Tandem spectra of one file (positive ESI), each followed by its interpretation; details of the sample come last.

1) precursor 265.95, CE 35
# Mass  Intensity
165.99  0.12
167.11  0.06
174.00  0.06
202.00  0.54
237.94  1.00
Likely inorganic or metal-containing ion. This scan alone may not settle the call. RT 56.8 min.

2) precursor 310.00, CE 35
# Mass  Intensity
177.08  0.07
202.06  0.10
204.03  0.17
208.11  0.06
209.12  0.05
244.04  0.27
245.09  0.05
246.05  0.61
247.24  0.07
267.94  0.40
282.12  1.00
Likely inorganic or metal-containing ion. This scan alone may not settle the call. RT 56.8 min.

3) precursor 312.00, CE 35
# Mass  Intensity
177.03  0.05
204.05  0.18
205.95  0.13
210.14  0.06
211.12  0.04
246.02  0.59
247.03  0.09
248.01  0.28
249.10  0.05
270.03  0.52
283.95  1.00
Likely inorganic or metal-containing ion. This scan alone may not settle the call. RT 56.8 min.

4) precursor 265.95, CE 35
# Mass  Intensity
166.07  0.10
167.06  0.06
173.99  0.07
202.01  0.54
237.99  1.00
Likely inorganic or metal-containing ion. This scan alone may not settle the call. RT 56.8 min.

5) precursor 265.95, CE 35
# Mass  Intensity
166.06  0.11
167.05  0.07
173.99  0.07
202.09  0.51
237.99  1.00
Likely inorganic or metal-containing ion. This scan alone may not settle the call. RT 56.9 min.

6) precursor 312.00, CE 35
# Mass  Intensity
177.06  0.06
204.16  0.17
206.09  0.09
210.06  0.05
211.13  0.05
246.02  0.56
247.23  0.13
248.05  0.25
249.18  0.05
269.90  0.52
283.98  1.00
Likely inorganic or metal-containing ion. This scan alone may not settle the call. RT 56.9 min.

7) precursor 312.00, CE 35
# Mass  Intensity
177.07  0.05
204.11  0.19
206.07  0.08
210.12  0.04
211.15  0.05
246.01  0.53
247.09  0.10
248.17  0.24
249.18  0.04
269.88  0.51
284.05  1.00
Likely inorganic or metal-containing ion. This scan alone may not settle the call. RT 56.8 min.

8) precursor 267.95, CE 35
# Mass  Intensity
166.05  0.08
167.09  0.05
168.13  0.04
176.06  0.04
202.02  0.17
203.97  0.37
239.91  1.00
Likely inorganic or metal-containing ion. This scan alone may not settle the call. RT 56.9 min.

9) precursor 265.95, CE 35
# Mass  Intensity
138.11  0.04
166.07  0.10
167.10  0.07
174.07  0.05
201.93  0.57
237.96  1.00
Likely inorganic or metal-containing ion. RT 56.8 min.

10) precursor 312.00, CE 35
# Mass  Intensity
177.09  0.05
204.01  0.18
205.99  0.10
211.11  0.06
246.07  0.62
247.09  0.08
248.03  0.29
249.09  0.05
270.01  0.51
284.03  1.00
Likely inorganic or metal-containing ion. This scan alone may not settle the call. RT 57.0 min.

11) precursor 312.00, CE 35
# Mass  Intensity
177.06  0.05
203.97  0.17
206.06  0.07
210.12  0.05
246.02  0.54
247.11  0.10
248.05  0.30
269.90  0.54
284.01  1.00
Likely metal adduct ion. This scan alone may not settle the call. RT 56.9 min.

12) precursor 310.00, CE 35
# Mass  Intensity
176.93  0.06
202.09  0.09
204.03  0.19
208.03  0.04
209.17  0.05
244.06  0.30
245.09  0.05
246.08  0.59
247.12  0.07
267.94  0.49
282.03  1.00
Likely inorganic or metal-containing ion. This scan alone may not settle the call. RT 56.9 min.

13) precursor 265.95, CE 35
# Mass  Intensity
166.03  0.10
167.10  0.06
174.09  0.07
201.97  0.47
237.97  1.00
Likely inorganic or metal-containing ion. This scan alone may not settle the call. RT 56.9 min.

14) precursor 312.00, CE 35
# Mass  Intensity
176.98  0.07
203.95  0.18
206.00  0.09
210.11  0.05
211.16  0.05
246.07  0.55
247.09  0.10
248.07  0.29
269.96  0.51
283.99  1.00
Likely inorganic or metal-containing ion. This scan alone may not settle the call. RT 56.9 min.

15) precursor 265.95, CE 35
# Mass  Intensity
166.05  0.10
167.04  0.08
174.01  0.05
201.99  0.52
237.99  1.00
Likely inorganic or metal-containing ion. This scan alone may not settle the call. RT 56.9 min.

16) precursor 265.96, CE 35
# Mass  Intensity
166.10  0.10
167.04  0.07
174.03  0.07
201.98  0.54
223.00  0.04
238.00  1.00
Likely inorganic or metal-containing ion. This scan alone may not settle the call. RT 57.0 min.

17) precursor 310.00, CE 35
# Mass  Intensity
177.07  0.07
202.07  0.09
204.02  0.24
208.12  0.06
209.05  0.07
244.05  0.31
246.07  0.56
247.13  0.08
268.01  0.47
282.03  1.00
Likely inorganic or metal-containing ion. This scan alone may not settle the call. RT 56.9 min.

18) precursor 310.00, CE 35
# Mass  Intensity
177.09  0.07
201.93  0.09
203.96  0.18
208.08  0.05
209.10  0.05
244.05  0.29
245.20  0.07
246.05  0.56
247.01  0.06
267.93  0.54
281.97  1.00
Likely inorganic or metal-containing ion. This scan alone may not settle the call. RT 56.8 min.

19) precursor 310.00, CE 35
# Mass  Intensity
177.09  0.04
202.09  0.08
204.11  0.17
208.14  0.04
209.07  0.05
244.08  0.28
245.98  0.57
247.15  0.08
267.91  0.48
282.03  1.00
Likely inorganic or metal-containing ion. This scan alone may not settle the call. RT 56.8 min.

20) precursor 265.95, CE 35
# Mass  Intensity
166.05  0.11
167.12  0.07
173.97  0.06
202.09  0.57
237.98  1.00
Likely inorganic or metal-containing ion. This scan alone may not settle the call. RT 57.0 min.

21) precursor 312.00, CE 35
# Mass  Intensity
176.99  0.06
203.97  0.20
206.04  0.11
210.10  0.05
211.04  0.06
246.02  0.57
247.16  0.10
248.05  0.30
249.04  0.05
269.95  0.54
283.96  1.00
Likely inorganic or metal-containing ion. This scan alone may not settle the call. RT 57.0 min.

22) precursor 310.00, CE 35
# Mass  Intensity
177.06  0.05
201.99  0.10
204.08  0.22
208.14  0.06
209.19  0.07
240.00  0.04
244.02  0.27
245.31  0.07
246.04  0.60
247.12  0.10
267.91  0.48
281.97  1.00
Likely inorganic or metal-containing ion. This scan alone may not settle the call. RT 56.9 min.

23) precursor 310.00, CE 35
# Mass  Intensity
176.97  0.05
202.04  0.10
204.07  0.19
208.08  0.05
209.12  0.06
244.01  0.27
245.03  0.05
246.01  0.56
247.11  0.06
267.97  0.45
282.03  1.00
Likely inorganic or metal-containing ion. This scan alone may not settle the call. RT 56.9 min.

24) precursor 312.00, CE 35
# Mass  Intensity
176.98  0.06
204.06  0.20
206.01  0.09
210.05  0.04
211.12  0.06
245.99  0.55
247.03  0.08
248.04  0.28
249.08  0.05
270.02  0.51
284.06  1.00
Likely metal adduct ion. This scan alone may not settle the call. RT 56.8 min.

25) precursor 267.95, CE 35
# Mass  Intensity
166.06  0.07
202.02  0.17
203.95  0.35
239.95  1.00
Likely inorganic or metal-containing ion. RT 57.0 min.

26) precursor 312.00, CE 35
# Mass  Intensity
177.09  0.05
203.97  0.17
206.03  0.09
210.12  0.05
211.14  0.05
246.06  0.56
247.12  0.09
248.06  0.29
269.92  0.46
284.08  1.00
Likely inorganic or metal-containing ion. This scan alone may not settle the call. RT 56.9 min.

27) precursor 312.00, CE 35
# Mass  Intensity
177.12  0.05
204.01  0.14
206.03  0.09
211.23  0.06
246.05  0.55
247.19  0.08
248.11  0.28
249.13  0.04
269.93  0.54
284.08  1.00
Likely inorganic or metal-containing ion. This scan alone may not settle the call. RT 57.0 min.

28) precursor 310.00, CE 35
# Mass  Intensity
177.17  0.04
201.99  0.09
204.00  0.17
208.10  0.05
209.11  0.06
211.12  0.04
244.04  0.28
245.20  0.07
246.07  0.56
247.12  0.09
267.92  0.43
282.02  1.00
Likely inorganic or metal-containing ion. This scan alone may not settle the call. RT 56.7 min.

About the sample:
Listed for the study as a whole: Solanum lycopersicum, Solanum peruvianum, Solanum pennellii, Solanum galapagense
Instrument: LTQ-FT (Thermo Fisher Scientific)
Run details: tissue: fruit; organism: Solanum habrochaites; cultivar: LA1777
Project: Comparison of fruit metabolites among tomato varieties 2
